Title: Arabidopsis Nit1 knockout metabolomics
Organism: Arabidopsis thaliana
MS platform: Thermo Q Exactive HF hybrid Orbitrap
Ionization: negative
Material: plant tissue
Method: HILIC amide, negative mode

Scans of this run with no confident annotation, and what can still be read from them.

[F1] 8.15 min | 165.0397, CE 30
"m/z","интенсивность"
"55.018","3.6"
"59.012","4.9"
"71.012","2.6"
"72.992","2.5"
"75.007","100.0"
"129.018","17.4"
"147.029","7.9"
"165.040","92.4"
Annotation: Likely Xylonic acid, O=C(O)C(O)C(O)C(O)CO (C5H10O6, [M-H]-). Likely class: Organooxygen compounds.
Possible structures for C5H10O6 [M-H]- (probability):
- Xylonic acid, O=C(O)C(O)C(O)C(O)CO, p=79%
- none of these, p=21%
Fragment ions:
- 59.012: C2H3O2- acetate or sugar cross-ring ion
- 75.007: C2H3O3- loss of C3H6O3
- 129.018: C5H5O4- loss of 2 H2O
- 147.029: C5H7O5- loss of H2O
- 165.040: precursor

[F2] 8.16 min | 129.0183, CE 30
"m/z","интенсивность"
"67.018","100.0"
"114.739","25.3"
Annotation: Composition C5H5O4-; not identified further. A better scan would help confirm this.
Fragment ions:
- 67.018: C4H3O- loss of CH2O3

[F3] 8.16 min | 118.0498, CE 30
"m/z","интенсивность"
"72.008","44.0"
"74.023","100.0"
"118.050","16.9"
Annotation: [M-H]- of C4H9NO3: threonine, CC(O)C(N)C(=O)O. Likely class: Carboxylic acids and derivatives.
Possible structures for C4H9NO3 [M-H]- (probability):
- threonine, CC(O)C(N)C(=O)O, p=93%
- none of these, p=7%
Fragment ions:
- 72.008: C2H2NO2- loss of C2H6O
- 74.023: C2H4NO2- glycinate
- 118.050: precursor

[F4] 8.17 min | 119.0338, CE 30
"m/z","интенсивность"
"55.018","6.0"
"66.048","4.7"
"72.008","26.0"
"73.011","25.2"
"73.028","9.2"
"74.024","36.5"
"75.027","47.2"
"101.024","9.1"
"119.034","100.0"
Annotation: Best ion formula, uncertain: C4H7O4-. Much of the strong signal is not assigned to this ion.

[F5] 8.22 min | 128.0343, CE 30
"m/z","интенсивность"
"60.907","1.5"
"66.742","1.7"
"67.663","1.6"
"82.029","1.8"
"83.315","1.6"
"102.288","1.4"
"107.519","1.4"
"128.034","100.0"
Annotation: Composition C5H6NO3-; not identified further.

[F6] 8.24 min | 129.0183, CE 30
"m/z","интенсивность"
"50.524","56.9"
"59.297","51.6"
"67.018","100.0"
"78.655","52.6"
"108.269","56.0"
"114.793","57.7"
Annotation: Composition C5H5O4-; not identified further. A better scan would help confirm this. Much of the strong signal is not assigned to this ion.

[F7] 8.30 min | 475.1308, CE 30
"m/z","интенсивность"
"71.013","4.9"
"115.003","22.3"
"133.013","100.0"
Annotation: Best ion formula, uncertain: C16H27O16-.
Fragment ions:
- 71.013: C3H3O2-
- 115.003: C4H3O4-
- 133.013: C4H5O5-

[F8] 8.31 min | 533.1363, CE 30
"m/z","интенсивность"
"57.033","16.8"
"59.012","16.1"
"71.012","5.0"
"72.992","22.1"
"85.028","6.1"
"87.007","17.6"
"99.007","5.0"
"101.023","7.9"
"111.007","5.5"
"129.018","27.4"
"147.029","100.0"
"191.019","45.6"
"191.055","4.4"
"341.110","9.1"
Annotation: Ion C18H29O18-, likely [M-H]- of C18H30O18; structure open.
Fragment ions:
- 57.033: C3H5O-
- 59.012: C2H3O2-
- 71.012: C3H3O2-
- 72.992: C2HO3-
- 85.028: C4H5O2-
- 87.007: C3H3O3-
- 99.007: C4H3O3-
- 101.023: C4H5O3-
- 111.007: C5H3O3-
- 129.018: C5H5O4-
- 147.029: C5H7O5-
- 191.019: C6H7O7-
- 191.055: C7H11O6-

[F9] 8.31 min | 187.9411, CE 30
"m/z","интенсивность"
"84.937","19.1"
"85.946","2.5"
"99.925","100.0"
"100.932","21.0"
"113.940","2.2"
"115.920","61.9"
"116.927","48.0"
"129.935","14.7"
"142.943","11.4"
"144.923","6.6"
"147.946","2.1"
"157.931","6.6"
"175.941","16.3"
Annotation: Likely inorganic or metal-containing ion.

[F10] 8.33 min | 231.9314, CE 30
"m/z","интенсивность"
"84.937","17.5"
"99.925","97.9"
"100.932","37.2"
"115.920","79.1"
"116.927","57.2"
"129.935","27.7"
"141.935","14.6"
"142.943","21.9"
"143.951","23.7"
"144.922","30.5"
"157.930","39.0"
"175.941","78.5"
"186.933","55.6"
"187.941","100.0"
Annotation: Likely inorganic or metal-containing ion.

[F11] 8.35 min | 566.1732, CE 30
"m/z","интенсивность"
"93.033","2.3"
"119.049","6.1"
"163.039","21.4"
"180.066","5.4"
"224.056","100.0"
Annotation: No confident formula. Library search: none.

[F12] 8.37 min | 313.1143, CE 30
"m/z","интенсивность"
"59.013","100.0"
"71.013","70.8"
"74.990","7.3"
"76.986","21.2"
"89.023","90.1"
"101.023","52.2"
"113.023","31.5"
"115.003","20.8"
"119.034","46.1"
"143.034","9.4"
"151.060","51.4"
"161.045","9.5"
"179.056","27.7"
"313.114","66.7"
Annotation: Precursor loses C6H10O5 to 151.060. Candidate ion formulas, none certain: C11H21O10-, score 0.87; C12H17N4O6-, score 0.11. Assuming C11H21O10-: main product ions: 179.056 C6H11O6-, 161.045 C6H9O5-, 151.060 C5H11O5-, 143.034 C6H7O4-, 119.034 C4H7O4-, 115.003 C4H3O4-, 113.023 C5H5O3-, 101.023 C4H5O3-, 89.023 C3H5O3-, 71.013 C3H3O2-, 59.013 C2H3O2-. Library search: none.

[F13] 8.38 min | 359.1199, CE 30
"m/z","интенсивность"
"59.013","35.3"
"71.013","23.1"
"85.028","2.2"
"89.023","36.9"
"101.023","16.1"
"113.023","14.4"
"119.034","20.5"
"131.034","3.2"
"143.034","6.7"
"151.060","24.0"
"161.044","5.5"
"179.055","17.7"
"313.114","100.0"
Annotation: Composition C12H23O12-; not identified further.
Fragment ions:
- 59.013: C2H3O2-
- 71.013: C3H3O2-
- 89.023: C3H5O3-
- 101.023: C4H5O3-
- 113.023: C5H5O3-
- 119.034: C4H7O4-
- 143.034: C6H7O4-
- 151.060: C5H11O5-
- 161.044: C6H9O5-
- 179.055: C6H11O6-

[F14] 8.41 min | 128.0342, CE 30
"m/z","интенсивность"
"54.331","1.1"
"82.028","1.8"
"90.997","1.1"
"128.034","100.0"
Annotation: Best ion formula, uncertain: C5H6NO3-. A better scan would help confirm this.

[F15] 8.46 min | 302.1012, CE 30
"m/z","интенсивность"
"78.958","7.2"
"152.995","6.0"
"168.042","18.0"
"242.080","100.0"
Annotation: Composition C9H21NO8P-; not identified further.

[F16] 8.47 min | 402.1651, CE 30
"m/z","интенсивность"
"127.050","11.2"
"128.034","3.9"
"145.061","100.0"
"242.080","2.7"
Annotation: Candidate ion formulas, none certain: C20H24N3O6-, score 0.09. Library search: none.

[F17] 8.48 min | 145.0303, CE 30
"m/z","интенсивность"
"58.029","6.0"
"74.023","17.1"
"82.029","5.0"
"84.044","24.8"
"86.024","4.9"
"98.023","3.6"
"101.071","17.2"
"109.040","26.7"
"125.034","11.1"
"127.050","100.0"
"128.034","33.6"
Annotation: Small ions: 84.044 C4H6NO-. No confident formula. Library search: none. The spectrum may be mixed.

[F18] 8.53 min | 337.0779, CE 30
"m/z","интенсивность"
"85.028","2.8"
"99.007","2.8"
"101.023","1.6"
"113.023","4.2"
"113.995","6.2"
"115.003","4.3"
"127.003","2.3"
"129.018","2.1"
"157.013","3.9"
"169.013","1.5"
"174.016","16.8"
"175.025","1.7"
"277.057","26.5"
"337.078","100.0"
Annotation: Precursor loses C6H12O6 to 157.013. Small ions: 127.003 C5H3O4-, 115.003 C4H3O4-, 113.023 C5H5O3-, 101.023 C4H5O3-, 99.007 C4H3O3-, 85.028 C4H5O2-. Possible markers: 113.023 (hexuronic acid or hexose fragment). Candidate ion formulas, none certain: C13H13N4O7-, score 0.23; C13H21O6S2-, score 0.12. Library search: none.

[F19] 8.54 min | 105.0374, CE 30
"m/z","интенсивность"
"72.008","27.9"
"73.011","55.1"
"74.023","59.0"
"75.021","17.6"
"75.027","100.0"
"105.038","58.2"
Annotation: Precursor loses CH2O to 75.027, CH4O to 73.011. No confident formula. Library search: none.

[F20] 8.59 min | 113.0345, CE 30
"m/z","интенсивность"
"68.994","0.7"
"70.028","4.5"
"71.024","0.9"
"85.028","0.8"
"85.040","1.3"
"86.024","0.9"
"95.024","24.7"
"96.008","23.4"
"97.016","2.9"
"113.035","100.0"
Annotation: Ion C4H5N2O2-, likely [M-H]- of C4H6N2O2; structure open.
Possible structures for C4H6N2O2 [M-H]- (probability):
- 3-amino-5-hydroxy-3,4-dihydropyrrol-2-one, NC1CC(O)=NC1=O, p=14%
- 1,6-dihydropyrimidine-2,6-diol, OC1=NC=CC(O)N1, p=5%
- 2,5-Diketopiperazine, OC1=NCC(O)=NC1, p=4%
- none of these, p=77%
Fragment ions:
- 70.028: C3H4NO- loss of HNCO
- 85.040: C3H5N2O- loss of CO
- 95.024: C4H3N2O- loss of H2O
- 96.008: C4H2NO2- loss of NH3
- 97.016: C4H3NO2-•
- 113.035: precursor

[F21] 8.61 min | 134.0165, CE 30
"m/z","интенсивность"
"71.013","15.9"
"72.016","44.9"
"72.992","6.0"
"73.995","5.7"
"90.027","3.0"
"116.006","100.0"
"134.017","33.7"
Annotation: Precursor loses H2O to 116.006. No confident formula. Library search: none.

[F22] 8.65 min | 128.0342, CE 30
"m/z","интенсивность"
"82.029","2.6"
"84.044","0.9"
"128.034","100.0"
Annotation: Composition C5H6NO3-; not identified further. Likely class: Carboxylic acids and derivatives.
Fragment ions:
- 82.029: C4H4NO- loss of CH2O2
- 84.044: C4H6NO- loss of CO2
- 128.034: precursor

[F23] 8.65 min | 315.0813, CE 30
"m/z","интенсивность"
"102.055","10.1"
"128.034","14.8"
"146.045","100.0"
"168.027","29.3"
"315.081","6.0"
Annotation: Small ions: 128.034 C5H6NO3-, 102.055 C4H8NO2-. Candidate ion formulas, none certain: C12H15N2O8-, score 0.34. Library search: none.

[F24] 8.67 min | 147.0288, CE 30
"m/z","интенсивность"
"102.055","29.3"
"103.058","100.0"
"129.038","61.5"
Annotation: Composition C5H7O5-; not identified further. Much of the strong signal is not assigned to this ion. The spectrum may be mixed.

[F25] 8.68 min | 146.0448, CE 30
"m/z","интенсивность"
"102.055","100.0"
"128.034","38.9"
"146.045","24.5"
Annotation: Ion C5H8NO4-, likely [M-H]- of C5H9NO4; structure open. A better scan would help confirm this.
Possible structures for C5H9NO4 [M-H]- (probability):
- glutamic acid, NC(CCC(=O)O)C(=O)O, p=19%
- threo-beta-Methylaspartic acid, CC(C(=O)O)C(N)C(=O)O, p=4%
- 3-Aminopentanedioic acid, NC(CC(=O)O)CC(=O)O, p=4%
- none of these, p=73%
Fragment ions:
- 102.055: C4H8NO2- loss of CO2
- 128.034: C5H6NO3- loss of H2O
- 146.045: precursor

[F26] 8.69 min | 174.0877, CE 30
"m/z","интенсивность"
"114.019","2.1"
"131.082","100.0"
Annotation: Likely Citrulline, NC(=O)NCCCC(N)C(=O)O (C6H13N3O3, [M-H]-). Likely class: Carboxylic acids and derivatives.
Possible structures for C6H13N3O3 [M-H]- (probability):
- Citrulline, NC(=O)NCCCC(N)C(=O)O, p=78%
- none of these, p=22%
Fragment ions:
- 131.082: C5H11N2O2- loss of HNCO

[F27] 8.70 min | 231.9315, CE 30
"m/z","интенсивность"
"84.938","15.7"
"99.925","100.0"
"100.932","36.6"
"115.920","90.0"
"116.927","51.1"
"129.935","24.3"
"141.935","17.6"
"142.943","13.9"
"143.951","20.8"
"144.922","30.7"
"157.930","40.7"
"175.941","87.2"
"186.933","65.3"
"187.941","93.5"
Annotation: Likely inorganic or metal-containing ion.

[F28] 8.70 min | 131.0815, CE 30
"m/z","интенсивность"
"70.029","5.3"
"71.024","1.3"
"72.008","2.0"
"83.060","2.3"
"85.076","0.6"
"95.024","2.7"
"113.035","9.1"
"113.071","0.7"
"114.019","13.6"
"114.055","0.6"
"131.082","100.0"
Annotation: Composition C5H11N2O2-; not identified further.

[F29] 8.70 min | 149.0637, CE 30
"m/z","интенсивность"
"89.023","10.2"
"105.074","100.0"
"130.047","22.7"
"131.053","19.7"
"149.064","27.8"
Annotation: Precursor loses CO2 to 105.074. Candidate ion formulas, none certain: C6H13O2S-, score 0.73. Assuming C6H13O2S-: fragments: 131.053 C6H11OS-, 105.074 C5H13S-. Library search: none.
